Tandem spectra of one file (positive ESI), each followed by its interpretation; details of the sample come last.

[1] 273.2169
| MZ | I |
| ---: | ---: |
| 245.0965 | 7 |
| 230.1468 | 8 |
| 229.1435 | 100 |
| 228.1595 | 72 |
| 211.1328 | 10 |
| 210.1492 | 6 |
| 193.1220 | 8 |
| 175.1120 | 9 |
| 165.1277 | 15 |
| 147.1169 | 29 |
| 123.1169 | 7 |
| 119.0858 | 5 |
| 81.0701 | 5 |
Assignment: Losses from the precursor: C2H7N to 228.1595. Small ions: 123.1169 C9H15+. No formula scored well. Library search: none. Eluted at 2.4 min.

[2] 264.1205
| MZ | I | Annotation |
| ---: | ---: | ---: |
| 264.1210 | 100 | precursor |
| 259.0852 | 4 |  |
| 247.1336 | 1 |  |
| 246.1122 | 3 |  |
| 241.0743 | 1 |  |
| 240.0907 | 8 |  |
| 223.0939 | 3 | C10H16NaO4+ (C2H3N lost) |
| 215.0952 | 1 |  |
| 204.0993 | 5 | C10H15NNaO2+ (C2H4O2 lost) |
| 166.1227 | 6 | C10H16NO+ (C2H3NaO3 lost) |
| 152.1004 | 4 |  |
| 151.0968 | 27 | C6H15O4+ (C6H4NNa lost) |
| 138.0917 | 1 | C8H12NO+ (C4H7NaO3 lost) |
| 133.0860 | 5 | C6H13O3+ (C6H6NNaO lost) |
| 129.0912 | 3 | C7H13O2+ (C5H6NNaO2 lost) |
| 114.0996 | 1 |  |
| 113.0962 | 12 | C7H13O+ (C5H6NNaO3 lost) |
| 95.0857 | 1 | C7H11+ (C5H8NNaO4 lost) |
| 90.0631 | 3 |  |
| 89.0598 | 26 | C4H9O2+ (C8H10NNaO2 lost) |
| 87.0444 | 2 | C4H7O2+ (C8H12NNaO2 lost) |
| 59.0497 | 1 | C3H7O+ |
| 57.0705 | 4 | C4H9+ |
Assignment: Best ion formula, uncertain: C12H19NNaO4+. Eluted at 2.5 min.
Candidates for C12H19NO4 [M+Na]+, with the chance of each: 3-oxo-C8-homoserine lactone, CCCCCC(=O)CC(=O)NC1CCOC1=O: 0.13; not listed: 0.87

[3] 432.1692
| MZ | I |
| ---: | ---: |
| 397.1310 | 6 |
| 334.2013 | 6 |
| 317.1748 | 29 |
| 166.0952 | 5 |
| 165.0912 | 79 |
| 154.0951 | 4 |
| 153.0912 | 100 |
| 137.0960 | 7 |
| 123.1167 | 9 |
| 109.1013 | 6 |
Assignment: Small ions: 123.1167 C9H15+, 109.1013 C8H13+. No formula scored well. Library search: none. Eluted at 2.9 min.

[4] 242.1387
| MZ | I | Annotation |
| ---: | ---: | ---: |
| 224.1633 | 4 |  |
| 224.1283 | 8 | C12H18NO3+ (H2O lost) |
| 207.1382 | 11 |  |
| 183.1209 | 5 |  |
| 182.1177 | 100 | C10H16NO2+ (C2H4O2 lost) |
| 165.0912 | 9 | C10H13O2+ (C2H7NO2 lost) |
| 126.0550 | 81 | C6H8NO2+ (C6H12O2 lost) |
| 124.0758 | 10 | C7H10NO+ (C5H10O3 lost) |
| 95.0856 | 4 | C7H11+ (C5H9NO4 lost) |
| 57.0704 | 10 | C4H9+ (C8H11NO4 lost) |
Assignment: Ion C12H20NO4+, likely [M+H]+ of C12H19NO4; structure open. Eluted at 2.5 min.

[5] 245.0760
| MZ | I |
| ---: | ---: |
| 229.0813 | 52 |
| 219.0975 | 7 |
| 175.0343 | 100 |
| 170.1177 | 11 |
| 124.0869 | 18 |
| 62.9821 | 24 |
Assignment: Tentative formulas, best first: C9H13N2O6+ (54% of fragment height). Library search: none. Eluted at 2.4 min.

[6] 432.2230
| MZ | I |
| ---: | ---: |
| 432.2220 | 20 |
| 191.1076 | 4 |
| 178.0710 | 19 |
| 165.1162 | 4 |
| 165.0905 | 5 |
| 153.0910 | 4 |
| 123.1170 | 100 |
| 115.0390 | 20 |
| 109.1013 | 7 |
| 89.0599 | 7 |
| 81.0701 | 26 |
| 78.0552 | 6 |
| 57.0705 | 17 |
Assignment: Tentative formulas, best first: C20H34NO9+ (93% of fragment height). If C20H34NO9+: main product ions: 191.1076 C12H15O2+, 178.0710 C6H12NO5+, 165.0905 C10H13O2+, 153.0910 C9H13O2+, 123.1170 C9H15+, 115.0390 C5H7O3+, 109.1013 C8H13+, 89.0599 C4H9O2+, 81.0701 C6H9+, 57.0705 C4H9+. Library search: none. Eluted at 2.9 min.

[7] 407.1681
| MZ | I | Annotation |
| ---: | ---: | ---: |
| 407.1678 | 100 | precursor |
| 389.1583 | 23 | C19H26NaO7+ (H2O lost) |
| 371.1490 | 3 |  |
| 361.1622 | 16 | C18H26NaO6+ (CH2O2 lost) |
| 345.1704 | 6 |  |
| 345.1313 | 12 | C17H22NaO6+ (C2H6O2 lost) |
| 343.1520 | 16 | C18H24NaO5+ (CH2O2 + H2O lost) |
| 327.1203 | 13 |  |
| 317.1724 | 6 | C17H26NaO4+ (C2H2O4 lost) |
| 299.1249 | 5 | C16H20NaO4+ (C3H8O4 lost) |
| 299.0936 | 30 |  |
| 282.0865 | 4 |  |
| 281.0833 | 33 |  |
| 265.0522 | 5 |  |
| 263.0721 | 10 |  |
| 257.0782 | 4 | C13H14NaO4+ (C6H14O4 lost) |
| 243.0314 | 7 |  |
| 225.0211 | 17 |  |
| 223.0971 | 3 | C12H15O4+ (C7H13NaO4 lost) |
| 221.0811 | 8 | C12H13O4+ (C7H15NaO4 lost) |
| 195.1018 | 6 | C11H15O3+ |
| 193.0859 | 10 | C11H13O3+ |
| 175.0758 | 4 | C11H11O2+ |
| 169.0860 | 5 | C9H13O3+ |
| 165.0913 | 4 | C10H13O2+ |
| 153.0914 | 4 | C9H13O2+ |
| 111.0805 | 4 | C7H11O+ |
| 57.0704 | 10 | C4H9+ |
Assignment: Best ion formula, uncertain: C19H28NaO8+. Eluted at 3.3 min.

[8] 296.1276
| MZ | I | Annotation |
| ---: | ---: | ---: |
| 296.1276 | 100 | precursor |
| 281.1046 | 42 | C17H15NO3+• |
| 278.1170 | 8 | C18H16NO2+ (H2O lost) |
| 277.2137 | 5 |  |
| 266.0815 | 12 | C16H12NO3+ (C2H6 lost) |
| 255.1592 | 36 |  |
| 254.1177 | 15 | C16H16NO2+ (C2H2O lost) |
| 237.1487 | 51 |  |
| 219.1383 | 9 |  |
| 199.0965 | 4 |  |
| 195.1023 | 5 |  |
| 181.0861 | 9 | C10H13O3+ (C8H5N lost) |
| 151.1122 | 5 |  |
| 137.0960 | 13 | C9H13O+ (C9H5NO2 lost) |
| 133.0647 | 4 | C9H9O+ (C9H9NO2 lost) |
| 123.1171 | 4 |  |
| 121.1011 | 4 | C9H13+ (C9H5NO3 lost) |
| 109.1014 | 5 | C8H13+ (C10H5NO3 lost) |
| 107.0855 | 5 | C8H11+ (C10H7NO3 lost) |
| 99.0806 | 5 | C6H11O+ (C12H7NO2 lost) |
| 95.0858 | 6 | C7H11+ |
| 93.0699 | 4 | C7H9+ |
| 83.0858 | 4 | C6H11+ |
| 81.0700 | 7 | C6H9+ |
| 71.0860 | 6 | C5H11+ |
| 69.0701 | 4 | C5H9+ |
| 67.0546 | 5 | C5H7+ |
| 57.0704 | 15 | C4H9+ |
Assignment: Ion C18H18NO3+, likely [M+H]+ of C18H17NO3; structure open. Eluted at 3.1 min.

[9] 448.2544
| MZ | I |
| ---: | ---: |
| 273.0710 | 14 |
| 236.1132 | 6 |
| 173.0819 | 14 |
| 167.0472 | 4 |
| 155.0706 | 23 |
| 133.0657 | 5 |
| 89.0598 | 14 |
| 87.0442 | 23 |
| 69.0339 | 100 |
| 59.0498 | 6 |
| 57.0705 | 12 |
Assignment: Small ions: 155.0706 C8H11O3+, 89.0598 C4H9O2+, 87.0442 C4H7O2+, 69.0339 C4H5O+, 59.0498 C3H7O+, 57.0705 C4H9+. Tentative formulas, best first: C21H38NO9+ (78% of fragment height). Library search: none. Eluted at 3.0 min.

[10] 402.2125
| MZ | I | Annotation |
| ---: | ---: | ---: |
| 325.1639 | 26 | C17H25O6+ (C2H7NO2 lost) |
| 297.1696 | 8 | C16H25O5+ (C3H7NO3 lost) |
| 283.1539 | 55 | C15H23O5+ (C4H9NO3 lost) |
| 279.1583 | 6 | C16H23O4+ (C3H9NO4 lost) |
| 269.1018 | 28 | C13H17O6+ (C6H15NO2 lost) |
| 265.1433 | 15 | C15H21O4+ (C4H11NO4 lost) |
| 239.0918 | 19 | C12H15O5+ (C7H17NO3 lost) |
| 227.0916 | 33 | C11H15O5+ (C8H17NO3 lost) |
| 221.0808 | 7 | C12H13O4+ (C7H19NO4 lost) |
| 219.1380 | 7 | C14H19O2+ (C5H13NO6 lost) |
| 211.0966 | 24 | C11H15O4+ (C8H17NO4 lost) |
| 209.0810 | 28 | C11H13O4+ (C8H19NO4 lost) |
| 199.0966 | 6 | C10H15O4+ |
| 193.0862 | 19 | C11H13O3+ |
| 181.0862 | 20 | C10H13O3+ |
| 167.1068 | 100 | C10H15O2+ |
| 165.0911 | 9 | C10H13O2+ |
| 163.0757 | 15 | C10H11O2+ |
| 155.0340 | 64 | C7H7O4+ |
| 153.0911 | 41 | C9H13O2+ |
| 153.0549 | 17 | C8H9O3+ |
| 139.0756 | 11 | C8H11O2+ |
| 137.0235 | 7 | C7H5O3+ |
| 121.1013 | 30 | C9H13+ |
| 97.0648 | 7 | C6H9O+ |
| 87.0805 | 9 | C5H11O+ |
| 71.0495 | 36 | C4H7O+ |
| 57.0704 | 77 | C4H9+ |
Assignment: Best ion formula, uncertain: C19H32NO8+. Eluted at 3.0 min.

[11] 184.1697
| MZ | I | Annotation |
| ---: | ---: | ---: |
| 167.1066 | 20 |  |
| 162.0075 | 21 |  |
| 149.1324 | 7 | C11H17+ (H2O + NH3 lost) |
| 143.9971 | 22 |  |
| 139.1117 | 20 | C9H15O+ (C2H7N lost) |
| 129.0548 | 15 |  |
| 124.1203 | 7 |  |
| 123.1169 | 35 | C9H15+ (C2H7NO lost) |
| 121.1012 | 10 | C9H13+ (C2H9NO lost) |
| 120.9806 | 8 |  |
| 117.9798 | 25 |  |
| 116.9718 | 9 |  |
| 113.9637 | 10 |  |
| 111.0440 | 21 |  |
| 109.1014 | 11 | C8H13+ (C3H9NO lost) |
| 109.0650 | 8 |  |
| 107.0856 | 10 | C8H11+ (C3H11NO lost) |
| 102.9703 | 24 |  |
| 95.0855 | 14 | C7H11+ (C4H11NO lost) |
| 85.0650 | 12 | C5H9O+ (C6H13N lost) |
| 84.9599 | 100 |  |
| 83.0858 | 15 | C6H11+ (C5H11NO lost) |
| 83.0493 | 65 | C5H7O+ (C6H15N lost) |
| 81.0701 | 34 | C6H9+ (C5H13NO lost) |
| 72.0811 | 16 | C4H10N+ (C7H12O lost) |
| 69.0702 | 14 | C5H9+ (C6H13NO lost) |
| 57.0704 | 24 | C4H9+ (C7H13NO lost) |
| 55.0548 | 7 | C4H7+ (C7H15NO lost) |
Assignment: Best ion formula, uncertain: C11H22NO+. A better scan would help confirm this. Eluted at 2.8 min.

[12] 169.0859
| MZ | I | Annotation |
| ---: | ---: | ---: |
| 169.0860 | 100 | precursor |
| 150.0663 | 11 |  |
| 140.1149 | 4 |  |
| 128.9507 | 7 |  |
| 125.1071 | 8 |  |
| 125.0598 | 4 | C7H9O2+ (C2H4O lost) |
| 123.1169 | 12 |  |
| 123.0806 | 4 | C8H11O+ (CH2O2 lost) |
| 113.0595 | 7 | C6H9O2+ (C3H4O lost) |
| 111.0803 | 4 | C7H11O+ (C2H2O2 lost) |
| 109.1013 | 11 |  |
| 109.0649 | 11 | C7H9O+ (C2H4O2 lost) |
| 107.0857 | 8 | C8H11+ (CH2O3 lost) |
| 99.0803 | 7 | C6H11O+ (C3H2O2 lost) |
| 95.0854 | 18 | C7H11+ (C2H2O3 lost) |
| 95.0492 | 4 | C6H7O+ (C3H6O2 lost) |
| 86.9641 | 7 |  |
| 86.9558 | 14 |  |
| 85.9633 | 9 |  |
| 84.9599 | 31 |  |
| 83.0856 | 8 | C6H11+ (C3H2O3 lost) |
| 81.0701 | 17 | C6H9+ (C3H4O3 lost) |
| 71.0857 | 6 | C5H11+ (C4H2O3 lost) |
| 69.0702 | 17 | C5H9+ (C4H4O3 lost) |
| 67.0545 | 4 | C5H7+ (C4H6O3 lost) |
| 57.0704 | 17 | C4H9+ (C5H4O3 lost) |
| 57.0341 | 8 | C3H5O+ (C6H8O2 lost) |
| 56.9653 | 15 |  |
Assignment: Composition C9H13O3+; not identified further. Eluted at 3.3 min.
Candidates for C9H12O3 [M+H]+, with the chance of each: 2-hydroxy-8-methyl-4-oxatricyclo[4.2.1.03,7]nonan-5-one, CC1C2CC3C(=O)OC(C2O)C31: 0.05; methylhexahydrophthalic anhydride, CC12CCCCC1C(=O)OC2=O: 0.05; not listed: 0.90

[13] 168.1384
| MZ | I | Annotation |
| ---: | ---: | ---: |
| 168.1385 | 51 | precursor |
| 112.0758 | 100 | C6H10NO+ (C4H8 lost) |
| 84.9598 | 5 |  |
| 57.0704 | 27 | C4H9+ (C6H9NO lost) |
Assignment: Ion C10H18NO+, likely [M+H]+ of C10H17NO; structure open. Eluted at 2.9 min.

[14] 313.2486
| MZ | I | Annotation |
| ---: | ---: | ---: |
| 221.0815 | 9 |  |
| 213.1320 | 5 |  |
| 212.1283 | 100 | C11H18NO3+ (C6H15N lost) |
| 194.1175 | 29 |  |
| 189.0547 | 4 |  |
| 152.1072 | 27 | C9H14NO+ (C8H19NO2 lost) |
| 123.1171 | 5 | C9H15+ (C8H18N2O3 lost) |
| 121.1013 | 4 | C9H13+ (C8H20N2O3 lost) |
| 107.0858 | 5 | C8H11+ |
| 95.0857 | 6 | C7H11+ |
| 81.0701 | 5 | C6H9+ |
| 57.0704 | 21 | C4H9+ |
Assignment: Best ion formula, uncertain: C17H33N2O3+. Eluted at 3.2 min.

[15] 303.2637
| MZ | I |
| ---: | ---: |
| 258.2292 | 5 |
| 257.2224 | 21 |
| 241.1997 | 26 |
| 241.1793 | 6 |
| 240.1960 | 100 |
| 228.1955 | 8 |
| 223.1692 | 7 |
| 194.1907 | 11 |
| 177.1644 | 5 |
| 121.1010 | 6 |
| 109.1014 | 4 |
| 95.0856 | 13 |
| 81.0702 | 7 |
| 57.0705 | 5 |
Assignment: Losses from the precursor: C2H6O to 257.2224. Small ions: 95.0856 C7H11+, 81.0702 C6H9+, 57.0705 C4H9+. Tentative formulas, best first: C16H35N2O3+ (80% of fragment height). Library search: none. Eluted at 2.9 min.

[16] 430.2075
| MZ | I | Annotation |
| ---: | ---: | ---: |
| 413.1826 | 5 | C20H29O9+ (NH3 lost) |
| 367.1757 | 29 | C19H27O7+ (CH5NO2 lost) |
| 349.1651 | 18 | C19H25O6+ (CH7NO3 lost) |
| 305.1743 | 38 | C18H25O4+ (C2H7NO5 lost) |
| 293.1017 | 22 |  |
| 283.1186 | 7 | C14H19O6+ (C6H13NO3 lost) |
| 265.1068 | 20 | C14H17O5+ (C6H15NO4 lost) |
| 237.1112 | 7 | C13H17O4+ (C7H15NO5 lost) |
| 221.1174 | 41 | C13H17O3+ |
| 219.1014 | 10 | C13H15O3+ |
| 209.1172 | 10 | C12H17O3+ |
| 209.0446 | 13 | C10H9O5+ |
| 203.1068 | 51 | C13H15O2+ |
| 193.1234 | 9 | C12H17O2+ |
| 179.1068 | 5 | C11H15O2+ |
| 179.0705 | 4 | C10H11O3+ |
| 57.0704 | 100 | C4H9+ |
Assignment: Best ion formula, uncertain: C20H32NO9+. Eluted at 2.9 min.

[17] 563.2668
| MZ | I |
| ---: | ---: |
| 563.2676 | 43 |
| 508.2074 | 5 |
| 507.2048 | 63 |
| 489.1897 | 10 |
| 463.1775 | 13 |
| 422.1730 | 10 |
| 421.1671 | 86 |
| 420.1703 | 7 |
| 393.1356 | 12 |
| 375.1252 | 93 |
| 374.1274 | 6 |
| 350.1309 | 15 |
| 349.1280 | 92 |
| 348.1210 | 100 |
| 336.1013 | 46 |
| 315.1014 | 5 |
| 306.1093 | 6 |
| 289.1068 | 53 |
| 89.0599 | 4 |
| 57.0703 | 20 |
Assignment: Losses from the precursor: C4H8 to 507.2048. Small ions: 57.0703 C4H9+. No formula scored well. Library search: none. Eluted at 3.1 min.

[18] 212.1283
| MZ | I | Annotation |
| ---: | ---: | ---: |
| 212.1286 | 15 | precursor |
| 194.1628 | 8 |  |
| 193.1588 | 24 |  |
| 176.1517 | 11 |  |
| 175.1483 | 33 |  |
| 167.1068 | 10 | C10H15O2+ (CH3NO lost) |
| 156.0656 | 53 | C7H10NO3+ (C4H8 lost) |
| 149.0599 | 22 | C9H9O2+ (C2H9NO lost) |
| 139.1118 | 14 | C9H15O+ (C2H3NO2 lost) |
| 139.0390 | 18 | C7H7O3+ (C4H11N lost) |
| 136.1203 | 6 |  |
| 135.1169 | 29 | C10H15+ (CH3NO3 lost) |
| 133.1013 | 15 | C10H13+ (CH5NO3 lost) |
| 125.0962 | 9 | C8H13O+ (C3H5NO2 lost) |
| 123.1168 | 9 | C9H15+ (C2H3NO3 lost) |
| 121.1012 | 9 | C9H13+ (C2H5NO3 lost) |
| 119.0856 | 15 | C9H11+ (C2H7NO3 lost) |
| 109.1011 | 7 | C8H13+ (C3H5NO3 lost) |
| 108.0889 | 16 |  |
| 107.0856 | 100 | C8H11+ (C3H7NO3 lost) |
| 105.0700 | 39 | C8H9+ (C3H9NO3 lost) |
| 105.0336 | 11 | C7H5O+ (C4H13NO2 lost) |
| 99.0804 | 6 | C6H11O+ (C5H7NO2 lost) |
| 95.0856 | 15 | C7H11+ (C4H7NO3 lost) |
| 93.0699 | 9 | C7H9+ (C4H9NO3 lost) |
| 81.0701 | 14 | C6H9+ (C5H9NO3 lost) |
| 71.0495 | 41 | C4H7O+ (C7H11NO2 lost) |
| 57.0704 | 9 | C4H9+ (C7H9NO3 lost) |
Assignment: Best ion formula, uncertain: C11H18NO3+. Eluted at 2.5 min.

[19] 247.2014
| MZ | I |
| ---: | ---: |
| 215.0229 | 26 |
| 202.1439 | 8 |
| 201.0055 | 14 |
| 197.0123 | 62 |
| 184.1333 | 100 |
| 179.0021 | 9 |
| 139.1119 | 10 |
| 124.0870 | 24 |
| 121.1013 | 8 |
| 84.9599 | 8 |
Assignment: Best ion formula, uncertain: C12H27N2O3+. Another ion of the same compound would help confirm this. Eluted at 2.2 min.

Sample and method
Source given for the study: environmental samples
MS platform: Q Exactive
Preparation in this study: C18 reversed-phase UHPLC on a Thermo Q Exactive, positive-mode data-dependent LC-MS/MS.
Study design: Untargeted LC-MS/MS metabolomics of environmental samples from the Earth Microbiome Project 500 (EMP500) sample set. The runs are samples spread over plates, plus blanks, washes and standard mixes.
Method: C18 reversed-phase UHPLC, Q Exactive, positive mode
Title: EMP 500 Metabolomics
Keywords: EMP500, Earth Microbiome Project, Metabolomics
